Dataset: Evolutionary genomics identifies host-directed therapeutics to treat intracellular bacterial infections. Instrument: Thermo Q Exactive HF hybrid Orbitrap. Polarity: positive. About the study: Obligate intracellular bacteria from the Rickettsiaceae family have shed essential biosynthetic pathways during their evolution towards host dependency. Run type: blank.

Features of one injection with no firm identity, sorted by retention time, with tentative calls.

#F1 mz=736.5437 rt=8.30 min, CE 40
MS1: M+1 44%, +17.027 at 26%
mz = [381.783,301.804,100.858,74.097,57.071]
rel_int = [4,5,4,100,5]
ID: Tentative composition C51H71NNaO+. Estimated probability 0.56.
Peaks:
  74.097: C4H12N+
  57.071: C4H9+

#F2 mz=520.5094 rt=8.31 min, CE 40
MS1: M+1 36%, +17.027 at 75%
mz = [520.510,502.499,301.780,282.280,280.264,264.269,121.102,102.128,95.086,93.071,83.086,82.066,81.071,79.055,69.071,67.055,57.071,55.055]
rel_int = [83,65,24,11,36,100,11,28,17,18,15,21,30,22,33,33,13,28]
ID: The ion is C34H66NO2+. Estimated probability 0.99.
Peaks:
  520.510: C34H66NO2+ (precursor)
  280.264: C18H34NO+
  121.102: C9H13+
  102.128: C6H16N+
  95.086: C7H11+
  93.071: C7H9+
  83.086: C6H11+
  82.066: C5H8N+
  81.071: C6H9+
  79.055: C6H7+
  69.071: C5H9+
  67.055: C5H7+
  57.071: C4H9+
  55.055: C4H7+

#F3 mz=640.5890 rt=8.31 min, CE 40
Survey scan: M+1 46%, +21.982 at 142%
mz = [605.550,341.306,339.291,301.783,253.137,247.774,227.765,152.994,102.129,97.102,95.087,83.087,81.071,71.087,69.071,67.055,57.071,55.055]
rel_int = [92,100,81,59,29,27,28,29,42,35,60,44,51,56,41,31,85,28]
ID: Tentative composition C39H78NO5+. Estimated probability 0.53.
Peaks:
  339.291: C21H39O3+
  97.102: C7H13+
  95.087: C7H11+
  83.087: C6H11+
  81.071: C6H9+
  71.087: C5H11+
  69.071: C5H9+
  67.055: C5H7+
  57.071: C4H9+
  55.055: C4H7+

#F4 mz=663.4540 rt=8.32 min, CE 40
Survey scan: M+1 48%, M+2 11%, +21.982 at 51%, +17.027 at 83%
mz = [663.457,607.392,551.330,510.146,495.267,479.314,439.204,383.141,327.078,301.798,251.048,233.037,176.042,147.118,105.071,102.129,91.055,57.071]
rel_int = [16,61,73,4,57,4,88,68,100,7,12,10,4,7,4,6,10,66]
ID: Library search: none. No confident formula. Low-mass fragments fit 147.118 C11H15+, 57.071 C4H9+.

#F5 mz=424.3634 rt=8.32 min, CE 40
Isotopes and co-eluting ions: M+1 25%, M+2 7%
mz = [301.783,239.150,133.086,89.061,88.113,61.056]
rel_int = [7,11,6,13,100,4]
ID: Tentative composition C22H50NO6+. Likely class: Organooxygen compounds. Estimated probability 0.86.
Peaks:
  239.150: C10H23O6+ (C12H27N lost)

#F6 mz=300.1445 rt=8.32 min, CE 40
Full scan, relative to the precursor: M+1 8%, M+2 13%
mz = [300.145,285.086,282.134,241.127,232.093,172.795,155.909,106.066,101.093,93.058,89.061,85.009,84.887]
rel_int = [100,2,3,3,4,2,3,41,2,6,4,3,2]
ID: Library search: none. Ranked ion formulas (unconfirmed): C14H22NO6+ (score 0.83, explains 42%). If right, neutral C14H21NO6, [M+H]+. Assuming C14H22NO6+: fragment formulas: 106.066 C7H8N+, 89.061 C4H9O2+.

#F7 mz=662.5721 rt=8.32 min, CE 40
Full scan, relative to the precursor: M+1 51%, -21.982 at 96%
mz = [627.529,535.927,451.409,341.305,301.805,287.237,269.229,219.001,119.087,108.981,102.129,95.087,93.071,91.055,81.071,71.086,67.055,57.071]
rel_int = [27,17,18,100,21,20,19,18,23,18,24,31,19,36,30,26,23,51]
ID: Tentative composition C41H76NO5+. Likely class: Glycerolipids. Estimated probability 0.81.
Peaks:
  269.229: C20H29+
  119.087: C9H11+
  95.087: C7H11+
  93.071: C7H9+
  91.055: C7H7+
  81.071: C6H9+
  71.086: C5H11+
  67.055: C5H7+
  57.071: C4H9+

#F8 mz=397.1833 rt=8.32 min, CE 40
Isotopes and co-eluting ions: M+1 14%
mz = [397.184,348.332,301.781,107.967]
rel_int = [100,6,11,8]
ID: The ion is C18H30NaO8+. Another ion of the same compound would help confirm this.

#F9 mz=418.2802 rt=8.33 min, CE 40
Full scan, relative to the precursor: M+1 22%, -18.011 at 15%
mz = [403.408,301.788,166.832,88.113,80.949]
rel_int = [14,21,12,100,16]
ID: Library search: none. Ranked ion formulas (unconfirmed): C21H40NO7+ (score 0.33, explains 39%). Low-mass fragments fit 88.113 C5H14N+.

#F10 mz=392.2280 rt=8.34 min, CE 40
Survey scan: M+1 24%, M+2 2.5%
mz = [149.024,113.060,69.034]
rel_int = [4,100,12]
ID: [M+NH4]+ of C18H30O8; best candidate, uncertain: C=C(C)C(=O)OCCOCCOCCOCCOCCOC(=O)C(=C)C. Estimated probability 0.68.
Peaks:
  113.060: C6H9O2+
  69.034: C4H5O+
Structure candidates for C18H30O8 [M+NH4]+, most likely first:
  68% C=C(C)C(=O)OCCOCCOCCOCCOCCOC(=O)C(=C)C
  32% other

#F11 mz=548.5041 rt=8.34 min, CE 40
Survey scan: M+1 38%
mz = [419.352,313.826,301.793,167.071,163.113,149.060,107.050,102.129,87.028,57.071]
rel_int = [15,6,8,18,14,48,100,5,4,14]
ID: [M+NH4]+ of C35H62O3; probably Irganox 1076, CCCCCCCCCCCCCCCCCCOC(=O)CCc1cc(C(C)(C)C)c(O)c(C(C)(C)C)c1 or a near isomer. Likely class: Fatty Acyls. Estimated probability 0.79.
Peaks:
  167.071: C9H11O3+
  163.113: C11H15O+
  149.060: C9H9O2+
  107.050: C7H7O+
  57.071: C4H9+
Structure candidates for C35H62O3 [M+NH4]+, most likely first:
  79% Irganox 1076, CCCCCCCCCCCCCCCCCCOC(=O)CCc1cc(C(C)(C)C)c(O)c(C(C)(C)C)c1
  21% other

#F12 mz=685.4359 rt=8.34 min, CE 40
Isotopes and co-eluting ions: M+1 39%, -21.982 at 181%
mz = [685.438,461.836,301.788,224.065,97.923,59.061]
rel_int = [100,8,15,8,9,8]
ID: The ion is C42H63NaO4P+. Another ion of the same compound would help confirm this.

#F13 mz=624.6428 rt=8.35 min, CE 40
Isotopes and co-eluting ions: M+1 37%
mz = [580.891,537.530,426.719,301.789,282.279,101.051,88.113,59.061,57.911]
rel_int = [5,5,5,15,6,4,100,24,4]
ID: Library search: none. Ranked ion formulas (unconfirmed): C44H82N+ (score 0.20, explains 39%). Low-mass fragments fit 88.113 C5H14N+, 59.061 C2H7N2+.

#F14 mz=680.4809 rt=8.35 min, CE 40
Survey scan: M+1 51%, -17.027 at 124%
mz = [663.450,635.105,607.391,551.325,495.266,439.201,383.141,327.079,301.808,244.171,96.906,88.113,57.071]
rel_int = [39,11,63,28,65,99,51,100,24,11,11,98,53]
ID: The ion is C42H67NO4P+. Another ion of the same compound would help confirm this.

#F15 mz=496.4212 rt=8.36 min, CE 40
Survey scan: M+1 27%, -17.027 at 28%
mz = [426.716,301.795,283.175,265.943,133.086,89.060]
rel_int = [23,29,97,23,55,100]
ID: The ion is C26H58NO7+. This scan alone may not settle the call.
